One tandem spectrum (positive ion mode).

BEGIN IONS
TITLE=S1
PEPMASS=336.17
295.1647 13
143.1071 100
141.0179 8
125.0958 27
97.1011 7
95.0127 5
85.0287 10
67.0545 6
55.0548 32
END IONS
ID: Low-mass fragments fit 143.1071 C8H15O2+, 125.0958 C8H13O+, 97.1011 C7H13+, 85.0287 C4H5O2+, 67.0545 C5H7+. Observed at 243 s.

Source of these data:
Sample origin: Homo sapiens
Acquired on: Q Exactive
Method: pHILIC, Q Exactive, positive mode MS/MS
Material: urine
Clinical group: resistant hypertension patients
Extract: chloroform/methanol/water (1:3:1)
Smoking: ExSmoker
Study: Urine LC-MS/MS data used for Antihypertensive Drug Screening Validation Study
